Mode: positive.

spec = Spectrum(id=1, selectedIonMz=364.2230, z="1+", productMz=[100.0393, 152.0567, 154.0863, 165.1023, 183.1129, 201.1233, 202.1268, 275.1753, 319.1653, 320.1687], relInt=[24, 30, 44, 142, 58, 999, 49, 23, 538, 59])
Best ion formula, uncertain: C19H30N3O4+. RT = 3.9 min.
Fragment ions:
- m/z 154.0863 C8H12NO2+
- m/z 165.1023 C9H13N2O+
- m/z 183.1129 C9H15N2O2+
- m/z 201.1233 C9H17N2O3+
- m/z 319.1653 C17H23N2O4+

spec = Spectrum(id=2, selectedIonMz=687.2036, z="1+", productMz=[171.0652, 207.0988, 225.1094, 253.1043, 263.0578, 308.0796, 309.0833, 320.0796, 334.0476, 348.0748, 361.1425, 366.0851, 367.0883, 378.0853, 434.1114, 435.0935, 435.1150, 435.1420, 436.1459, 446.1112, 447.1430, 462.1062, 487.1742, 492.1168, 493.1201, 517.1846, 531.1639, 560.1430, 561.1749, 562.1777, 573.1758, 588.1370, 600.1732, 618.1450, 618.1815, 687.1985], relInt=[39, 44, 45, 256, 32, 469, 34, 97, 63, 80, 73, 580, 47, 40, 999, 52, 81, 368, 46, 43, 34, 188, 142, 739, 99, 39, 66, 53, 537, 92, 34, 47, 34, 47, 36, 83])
Tentative formulas, best first: C32H35N2O15+ (score 0.34, explains 100%). RT = 3.9 min

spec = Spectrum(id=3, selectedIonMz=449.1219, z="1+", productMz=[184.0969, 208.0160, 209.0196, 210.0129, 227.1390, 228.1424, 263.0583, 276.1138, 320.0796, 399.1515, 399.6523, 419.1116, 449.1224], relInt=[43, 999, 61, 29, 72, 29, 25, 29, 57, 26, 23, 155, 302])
Precursor loses CH2O to 419.1116. Tentative formulas, best first: C17H25N2O10S+ (score 0.12, explains 87%). RT = 4.0 min

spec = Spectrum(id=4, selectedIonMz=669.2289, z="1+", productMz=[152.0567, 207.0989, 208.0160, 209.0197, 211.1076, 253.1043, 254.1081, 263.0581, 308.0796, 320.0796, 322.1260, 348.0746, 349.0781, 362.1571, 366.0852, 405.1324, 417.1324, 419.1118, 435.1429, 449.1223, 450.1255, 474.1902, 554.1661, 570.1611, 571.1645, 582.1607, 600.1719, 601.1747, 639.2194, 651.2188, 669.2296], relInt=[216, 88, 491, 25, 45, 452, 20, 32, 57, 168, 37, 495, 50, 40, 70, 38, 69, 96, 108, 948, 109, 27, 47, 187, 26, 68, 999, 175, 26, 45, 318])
Unassigned. RT = 4.1 min

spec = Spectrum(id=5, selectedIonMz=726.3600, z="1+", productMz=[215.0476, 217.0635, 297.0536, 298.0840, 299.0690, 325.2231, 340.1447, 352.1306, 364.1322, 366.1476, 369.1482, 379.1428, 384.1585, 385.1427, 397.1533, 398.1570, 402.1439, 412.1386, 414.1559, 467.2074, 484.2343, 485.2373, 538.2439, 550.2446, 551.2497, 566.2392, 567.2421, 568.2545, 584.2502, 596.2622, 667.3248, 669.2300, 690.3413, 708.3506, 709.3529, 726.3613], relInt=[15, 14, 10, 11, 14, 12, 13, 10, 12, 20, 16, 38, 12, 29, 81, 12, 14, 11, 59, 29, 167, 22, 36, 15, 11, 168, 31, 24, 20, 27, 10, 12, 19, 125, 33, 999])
Precursor loses H2O to 708.3506, 2 H2O to 690.3413. Tentative formulas, best first: C38H52N3O11+ (score 0.43, explains 96%). RT = 4.1 min

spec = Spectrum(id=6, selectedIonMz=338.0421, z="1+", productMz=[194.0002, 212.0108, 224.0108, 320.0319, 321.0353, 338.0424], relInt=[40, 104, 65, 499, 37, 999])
Precursor loses H2O to 320.0319. Tentative formulas, best first: C15H13ClNO6+ (score 0.46, explains 90%). RT = 4.2 min

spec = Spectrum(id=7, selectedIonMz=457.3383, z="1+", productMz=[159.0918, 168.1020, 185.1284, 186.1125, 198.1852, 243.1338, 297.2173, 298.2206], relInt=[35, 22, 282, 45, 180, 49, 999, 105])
Best ion formula, uncertain: C23H45N4O5+. RT = 4.2 min.
Fragment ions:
- m/z 185.1284 C9H17N2O2+
- m/z 186.1125 C9H16NO3+
- m/z 198.1852 C12H24NO+
- m/z 243.1338 C11H19N2O4+
- m/z 297.2173 C16H29N2O3+

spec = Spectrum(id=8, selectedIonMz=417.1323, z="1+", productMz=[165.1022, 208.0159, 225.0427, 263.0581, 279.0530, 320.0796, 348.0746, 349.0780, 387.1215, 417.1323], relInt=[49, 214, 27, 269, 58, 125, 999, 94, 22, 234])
The ion is C20H22ClN4O4+. Class: Carboxylic acids and derivatives. RT = 4.2 min.
Ranked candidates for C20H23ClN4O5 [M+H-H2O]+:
- Cn1cc(C2=NC(C)(C(=O)NC(C(=O)O)C3CCCN3)CO2)c2c(O)cc(Cl)cc21: 0.30
- not listed: 0.70
Fragment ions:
- m/z 165.1022 C9H13N2O+
- m/z 208.0159 C10H7ClNO2+
- m/z 263.0581 C13H12ClN2O2+
- m/z 279.0530 C13H12ClN2O3+
- m/z 320.0796 C15H15ClN3O3+
- m/z 348.0746 C16H15ClN3O4+
- m/z 417.1323 C20H22ClN4O4+ (precursor)

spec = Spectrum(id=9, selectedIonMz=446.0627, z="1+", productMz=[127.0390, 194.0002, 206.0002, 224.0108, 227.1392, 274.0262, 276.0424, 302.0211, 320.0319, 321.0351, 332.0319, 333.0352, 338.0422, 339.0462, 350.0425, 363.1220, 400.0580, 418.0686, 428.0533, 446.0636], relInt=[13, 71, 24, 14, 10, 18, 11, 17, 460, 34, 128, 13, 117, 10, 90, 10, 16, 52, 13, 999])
Precursor loses CO to 418.0686. Tentative formulas, best first: C13H21ClN3O10S+ (score 0.22, explains 97%). RT = 4.3 min

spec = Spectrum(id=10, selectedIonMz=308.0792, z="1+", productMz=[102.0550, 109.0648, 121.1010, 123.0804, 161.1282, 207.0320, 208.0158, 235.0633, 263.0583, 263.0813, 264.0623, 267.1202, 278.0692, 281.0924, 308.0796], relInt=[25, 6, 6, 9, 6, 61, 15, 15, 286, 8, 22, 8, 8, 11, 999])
Best ion formula, uncertain: C14H15ClN3O3+. RT = 4.4 min.
Fragment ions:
- m/z 102.0550 C4H8NO2+
- m/z 207.0320 C10H8ClN2O+
- m/z 208.0158 C10H7ClNO2+
- m/z 235.0633 C12H12ClN2O+
- m/z 263.0583 C13H12ClN2O2+
- m/z 308.0796 C14H15ClN3O3+ (precursor)

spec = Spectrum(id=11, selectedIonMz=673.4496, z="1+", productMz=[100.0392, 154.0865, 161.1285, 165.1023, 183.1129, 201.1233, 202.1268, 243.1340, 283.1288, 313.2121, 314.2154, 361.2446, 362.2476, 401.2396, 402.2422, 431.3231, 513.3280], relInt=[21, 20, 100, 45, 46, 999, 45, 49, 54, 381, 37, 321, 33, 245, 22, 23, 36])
Best ion formula, uncertain: C32H61N6O9+. RT = 4.5 min.
Fragment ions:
- m/z 161.1285 C7H17N2O2+
- m/z 165.1023 C9H13N2O+
- m/z 183.1129 C9H15N2O2+
- m/z 201.1233 C9H17N2O3+
- m/z 243.1340 C11H19N2O4+
- m/z 283.1288 C13H19N2O5+
- m/z 361.2446 C16H33N4O5+
- m/z 401.2396 C18H33N4O6+

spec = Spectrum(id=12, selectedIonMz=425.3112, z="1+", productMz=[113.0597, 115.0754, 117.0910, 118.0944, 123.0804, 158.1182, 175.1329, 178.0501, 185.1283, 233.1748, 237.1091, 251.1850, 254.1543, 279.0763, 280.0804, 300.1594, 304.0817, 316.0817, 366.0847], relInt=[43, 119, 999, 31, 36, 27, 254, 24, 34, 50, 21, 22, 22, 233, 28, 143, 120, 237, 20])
Tentatively PPG (7), CC(O)COC(C)COC(C)COC(C)COC(C)COC(C)COC(C)CO or a related isomer (C21H44O8, [M+H]+). Another ion of the same compound would help confirm this. RT = 4.5 min.
Fragment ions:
- m/z 113.0597 C6H9O2+
- m/z 115.0754 C6H11O2+
- m/z 117.0910 C6H13O2+
- m/z 175.1329 C9H19O3+
- m/z 233.1748 C12H25O4+

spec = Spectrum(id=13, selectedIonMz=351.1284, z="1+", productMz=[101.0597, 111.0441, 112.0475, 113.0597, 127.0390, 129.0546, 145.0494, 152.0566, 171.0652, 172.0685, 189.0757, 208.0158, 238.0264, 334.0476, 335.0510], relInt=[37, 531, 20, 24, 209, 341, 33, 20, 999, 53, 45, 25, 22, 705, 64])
Likely formula C14H22O10 ([M+H]+, ion C14H23O10+). RT = 4.6 min.
Fragment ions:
- m/z 111.0441 C6H7O2+
- m/z 127.0390 C6H7O3+
- m/z 129.0546 C6H9O3+
- m/z 171.0652 C8H11O4+
- m/z 189.0757 C8H13O5+

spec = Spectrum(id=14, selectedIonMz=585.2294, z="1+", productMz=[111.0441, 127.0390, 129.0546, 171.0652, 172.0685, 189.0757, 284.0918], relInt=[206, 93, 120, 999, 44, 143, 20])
Best ion formula, uncertain: C26H37N2O13+. Another ion of the same compound would help confirm this. RT = 4.6 min.
Fragment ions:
- m/z 111.0441 C6H7O2+
- m/z 127.0390 C6H7O3+
- m/z 129.0546 C6H9O3+
- m/z 171.0652 C8H11O4+
- m/z 189.0757 C8H13O5+

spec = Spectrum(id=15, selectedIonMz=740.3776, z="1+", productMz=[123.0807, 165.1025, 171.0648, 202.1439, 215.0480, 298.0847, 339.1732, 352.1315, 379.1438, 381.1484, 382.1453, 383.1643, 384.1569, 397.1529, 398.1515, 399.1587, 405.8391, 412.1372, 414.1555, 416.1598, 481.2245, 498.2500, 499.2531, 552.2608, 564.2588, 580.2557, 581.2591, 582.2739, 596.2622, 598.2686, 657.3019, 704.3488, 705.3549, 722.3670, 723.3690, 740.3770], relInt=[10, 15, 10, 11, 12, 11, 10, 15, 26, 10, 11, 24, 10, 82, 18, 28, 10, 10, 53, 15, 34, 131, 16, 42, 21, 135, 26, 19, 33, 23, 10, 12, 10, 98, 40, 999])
Precursor loses H2O to 722.3670. Low-mass fragments fit 165.1025 C9H13N2O+, 123.0807 C8H11O+. RT = 4.6 min

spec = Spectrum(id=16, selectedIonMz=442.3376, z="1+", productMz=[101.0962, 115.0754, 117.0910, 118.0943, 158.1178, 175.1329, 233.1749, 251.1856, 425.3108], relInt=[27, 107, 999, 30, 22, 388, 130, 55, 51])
[M+NH4]+ of C21H44O8, probably PPG (7), CC(O)COC(C)COC(C)COC(C)COC(C)COC(C)COC(C)CO. RT = 4.6 min.
Ranked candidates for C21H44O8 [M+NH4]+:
- PPG (7), CC(O)COC(C)COC(C)COC(C)COC(C)COC(C)COC(C)CO: 0.76
- CC(O)COCC(C)OCC(C)OCC(C)OCC(C)OCC(C)OCC(C)O: 0.04
- not listed: 0.20
Fragment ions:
- m/z 115.0754 C6H11O2+
- m/z 117.0910 C6H13O2+
- m/z 175.1329 C9H19O3+
- m/z 233.1749 C12H25O4+
- m/z 251.1856 C12H27O5+
- m/z 425.3108 C21H45O8+

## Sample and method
Species: Streptomyces sp.
Instrument: Q Exactive
Extract: methanol
Medium: ISP-2 agar
Material: culture extract
Time: 14 days
Method: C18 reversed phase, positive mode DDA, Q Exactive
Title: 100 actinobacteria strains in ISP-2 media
